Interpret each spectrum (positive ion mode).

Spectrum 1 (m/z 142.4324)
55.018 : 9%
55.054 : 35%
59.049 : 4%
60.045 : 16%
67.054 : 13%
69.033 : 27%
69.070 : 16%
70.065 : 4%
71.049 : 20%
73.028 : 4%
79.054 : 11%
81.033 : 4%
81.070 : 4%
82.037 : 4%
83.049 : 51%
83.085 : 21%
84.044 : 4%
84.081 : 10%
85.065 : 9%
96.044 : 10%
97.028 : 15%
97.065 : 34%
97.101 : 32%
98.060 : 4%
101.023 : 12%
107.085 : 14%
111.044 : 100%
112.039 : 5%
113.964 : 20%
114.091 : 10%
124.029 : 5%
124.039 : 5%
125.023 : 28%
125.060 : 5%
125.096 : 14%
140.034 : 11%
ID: Unknown. Retention time: 1.7 min.

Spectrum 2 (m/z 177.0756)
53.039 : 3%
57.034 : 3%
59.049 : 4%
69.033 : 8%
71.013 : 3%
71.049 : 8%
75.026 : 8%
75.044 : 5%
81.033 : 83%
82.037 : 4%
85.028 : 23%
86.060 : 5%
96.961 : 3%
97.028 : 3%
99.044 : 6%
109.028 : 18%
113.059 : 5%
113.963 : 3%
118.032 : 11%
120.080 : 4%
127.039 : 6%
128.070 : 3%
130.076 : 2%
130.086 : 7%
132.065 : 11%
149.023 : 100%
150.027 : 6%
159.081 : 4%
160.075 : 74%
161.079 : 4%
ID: The ion is C7H13O5+. Another ion of the same compound would help confirm this. Some main peaks are unassigned, so the spectrum may be mixed. Retention time: 1.7 min.

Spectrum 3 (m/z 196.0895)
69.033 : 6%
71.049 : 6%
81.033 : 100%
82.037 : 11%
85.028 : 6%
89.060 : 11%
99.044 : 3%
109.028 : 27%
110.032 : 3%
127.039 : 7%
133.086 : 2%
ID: Likely formula C7H14O6 ([M+H]+, ion C7H15O6+). The selected precursor is its M+1 isotope peak. Retention time: 1.7 min.

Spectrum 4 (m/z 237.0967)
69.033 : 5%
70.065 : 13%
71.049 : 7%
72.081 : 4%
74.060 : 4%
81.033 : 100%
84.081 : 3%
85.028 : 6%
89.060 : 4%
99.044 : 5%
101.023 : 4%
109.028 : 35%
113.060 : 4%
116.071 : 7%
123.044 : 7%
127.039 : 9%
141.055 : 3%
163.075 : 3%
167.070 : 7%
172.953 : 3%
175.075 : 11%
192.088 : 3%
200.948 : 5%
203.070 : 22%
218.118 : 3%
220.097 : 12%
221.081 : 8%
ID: By mass alone: 116.071 C5H10NO2+, 99.044 C5H7O2+, 85.028 C4H5O2+, 71.049 C4H7O+, 70.065 C4H8N+, 69.033 C4H5O+. Retention time: 1.7 min.

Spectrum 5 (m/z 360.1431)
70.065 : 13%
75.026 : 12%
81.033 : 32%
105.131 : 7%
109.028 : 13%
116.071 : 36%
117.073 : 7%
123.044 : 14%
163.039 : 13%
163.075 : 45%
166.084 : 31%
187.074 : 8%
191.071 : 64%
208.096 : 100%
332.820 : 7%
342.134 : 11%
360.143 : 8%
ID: By mass alone: 123.044 C7H7O2+, 116.071 C5H10NO2+, 109.028 C6H5O2+, 81.033 C5H5O+, 70.065 C4H8N+. Retention time: 1.7 min.

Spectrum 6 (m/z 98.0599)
54.034 : 2%
68.049 : 4% C4H6N+ (loss of CH2O)
69.034 : 4%
70.065 : 100% C4H8N+ (loss of CO)
71.049 : 7% C4H7O+ (loss of HCN)
71.060 : 3%
71.068 : 4%
72.937 : 2%
79.054 : 4%
81.070 : 17%
82.028 : 2%
98.060 : 17% precursor
ID: Likely formula C5H7NO ([M+H]+, ion C5H8NO+). Retention time: 1.8 min.
Structure candidates, most likely first: 0.05 Proline, O=C(O)C1CCCN1 as [M+H-H2O]+ | 0.04 1-azabicyclo[3.1.0]hexan-6-one, O=C1C2CCCN12 as [M+H]+ | 0.04 3,4-dihydro-2H-pyrrole-5-carbaldehyde, O=CC1=NCCC1 as [M+H]+ | 0.87 other

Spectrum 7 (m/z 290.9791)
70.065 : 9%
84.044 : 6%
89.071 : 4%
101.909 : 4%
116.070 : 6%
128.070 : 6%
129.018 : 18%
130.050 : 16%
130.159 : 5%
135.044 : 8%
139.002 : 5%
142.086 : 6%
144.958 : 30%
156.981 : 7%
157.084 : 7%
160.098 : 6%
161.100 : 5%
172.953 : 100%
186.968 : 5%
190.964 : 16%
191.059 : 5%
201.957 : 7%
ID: By mass alone: 129.018 C5H5O4+, 84.044 C4H6NO+, 70.065 C4H8N+. Retention time: 1.8 min.

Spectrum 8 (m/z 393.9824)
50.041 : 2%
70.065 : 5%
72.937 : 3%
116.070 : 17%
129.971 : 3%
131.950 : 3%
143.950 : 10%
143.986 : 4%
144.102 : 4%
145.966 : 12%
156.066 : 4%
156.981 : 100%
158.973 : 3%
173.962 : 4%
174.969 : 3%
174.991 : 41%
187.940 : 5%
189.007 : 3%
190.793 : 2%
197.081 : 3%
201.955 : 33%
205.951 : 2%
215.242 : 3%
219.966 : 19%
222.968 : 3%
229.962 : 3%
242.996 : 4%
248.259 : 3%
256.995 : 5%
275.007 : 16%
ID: Likely inorganic or metal-containing ion. This scan alone may not settle the call. Retention time: 1.8 min.

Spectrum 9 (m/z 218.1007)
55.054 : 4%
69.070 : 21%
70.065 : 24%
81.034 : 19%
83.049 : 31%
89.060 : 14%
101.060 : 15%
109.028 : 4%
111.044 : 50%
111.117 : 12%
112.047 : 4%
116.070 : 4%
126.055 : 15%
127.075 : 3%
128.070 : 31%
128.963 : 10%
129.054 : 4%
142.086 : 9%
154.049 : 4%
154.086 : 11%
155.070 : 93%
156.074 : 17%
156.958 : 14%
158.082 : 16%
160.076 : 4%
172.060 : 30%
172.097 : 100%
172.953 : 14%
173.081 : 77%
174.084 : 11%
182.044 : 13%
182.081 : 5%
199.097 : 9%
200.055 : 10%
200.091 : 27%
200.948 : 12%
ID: Neutral losses: H2O to 200.091, CH2O2 + H2O to 154.086. By mass alone: 173.081 C8H13O4+, 172.097 C8H14NO3+, 172.060 C7H10NO4+, 155.070 C8H11O3+, 154.086 C8H12NO2+, 142.086 C7H12NO2+, 128.070 C6H10NO2+, 126.055 C6H8NO2+, 111.044 C6H7O2+, 101.060 C5H9O2+, 89.060 C4H9O2+, 83.049 C5H7O+, 81.034 C5H5O+, 70.065 C4H8N+, 69.070 C5H9+. Possible markers: 70.065 (proline immonium). Retention time: 1.8 min.

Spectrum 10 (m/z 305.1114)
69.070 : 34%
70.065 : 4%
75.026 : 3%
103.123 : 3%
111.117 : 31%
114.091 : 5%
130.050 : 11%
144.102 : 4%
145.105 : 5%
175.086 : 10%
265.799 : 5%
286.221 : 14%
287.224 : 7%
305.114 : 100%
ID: By mass alone: 130.050 C5H8NO3+, 114.091 C6H12NO+, 111.117 C8H15+, 103.123 C5H15N2+, 70.065 C4H8N+, 69.070 C5H9+. Retention time: 1.8 min.

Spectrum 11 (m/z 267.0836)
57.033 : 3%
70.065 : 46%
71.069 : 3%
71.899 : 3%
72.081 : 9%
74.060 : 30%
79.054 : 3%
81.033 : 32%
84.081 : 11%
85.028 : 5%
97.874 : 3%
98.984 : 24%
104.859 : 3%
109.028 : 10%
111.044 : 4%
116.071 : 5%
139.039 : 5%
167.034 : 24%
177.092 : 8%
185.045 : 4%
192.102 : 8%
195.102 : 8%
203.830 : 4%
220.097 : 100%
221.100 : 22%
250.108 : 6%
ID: By mass alone: 116.071 C5H10NO2+, 109.028 C6H5O2+, 84.081 C5H10N+, 81.033 C5H5O+, 74.060 C3H8NO+, 72.081 C4H10N+, 70.065 C4H8N+. Possible markers: 70.065 (proline immonium). Retention time: 1.8 min.

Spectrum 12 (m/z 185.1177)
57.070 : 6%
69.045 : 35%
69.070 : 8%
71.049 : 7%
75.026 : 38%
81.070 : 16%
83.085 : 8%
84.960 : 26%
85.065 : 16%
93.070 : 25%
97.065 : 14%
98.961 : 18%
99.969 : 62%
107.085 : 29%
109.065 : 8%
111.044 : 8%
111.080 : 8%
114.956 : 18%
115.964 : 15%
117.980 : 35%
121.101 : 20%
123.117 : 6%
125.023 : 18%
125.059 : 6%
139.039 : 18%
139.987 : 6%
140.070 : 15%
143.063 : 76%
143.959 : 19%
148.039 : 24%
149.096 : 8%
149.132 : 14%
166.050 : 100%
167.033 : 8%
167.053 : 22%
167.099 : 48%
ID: Best ion formula, uncertain: C10H17O3+. Another ion of the same compound would help confirm this. Some main peaks are unassigned, so the spectrum may be mixed. Retention time: 1.8 min.

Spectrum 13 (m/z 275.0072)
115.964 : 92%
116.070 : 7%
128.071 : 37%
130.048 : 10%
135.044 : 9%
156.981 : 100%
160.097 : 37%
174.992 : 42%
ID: No annotation. Retention time: 1.8 min.

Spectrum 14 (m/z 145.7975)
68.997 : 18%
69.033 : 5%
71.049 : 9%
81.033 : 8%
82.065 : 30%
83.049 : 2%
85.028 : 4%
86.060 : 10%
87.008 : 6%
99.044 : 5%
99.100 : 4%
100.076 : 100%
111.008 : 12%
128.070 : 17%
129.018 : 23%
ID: Unknown. Retention time: 1.9 min.

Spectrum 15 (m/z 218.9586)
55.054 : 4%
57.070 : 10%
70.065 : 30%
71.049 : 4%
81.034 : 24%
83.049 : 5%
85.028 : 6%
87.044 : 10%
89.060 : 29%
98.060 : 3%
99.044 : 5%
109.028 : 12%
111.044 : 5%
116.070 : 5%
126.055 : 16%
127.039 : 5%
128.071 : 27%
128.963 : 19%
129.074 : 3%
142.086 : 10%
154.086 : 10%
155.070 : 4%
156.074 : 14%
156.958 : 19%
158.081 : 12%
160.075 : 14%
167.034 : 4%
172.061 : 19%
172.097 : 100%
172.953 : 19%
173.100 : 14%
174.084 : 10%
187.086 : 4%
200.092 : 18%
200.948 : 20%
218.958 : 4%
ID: Neutral losses: H2O to 200.948, CH2O2 to 172.953. Retention time: 1.9 min.

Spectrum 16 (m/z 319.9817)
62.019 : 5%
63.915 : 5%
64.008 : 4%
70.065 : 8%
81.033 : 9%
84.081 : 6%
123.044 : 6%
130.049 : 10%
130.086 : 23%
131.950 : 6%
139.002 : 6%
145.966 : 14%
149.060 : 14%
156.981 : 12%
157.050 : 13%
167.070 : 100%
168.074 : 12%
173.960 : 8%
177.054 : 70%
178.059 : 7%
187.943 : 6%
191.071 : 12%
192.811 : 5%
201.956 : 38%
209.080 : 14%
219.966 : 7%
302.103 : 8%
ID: By mass alone: 84.081 C5H10N+, 81.033 C5H5O+, 70.065 C4H8N+. Retention time: 1.9 min.

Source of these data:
Listed for the study as a whole: Aspergillaceae sp., Meruliaceae sp.
Instrument: Q Exactive Plus
Material: unwetted wood shavings
Extract: 50/50 methanol/water
Data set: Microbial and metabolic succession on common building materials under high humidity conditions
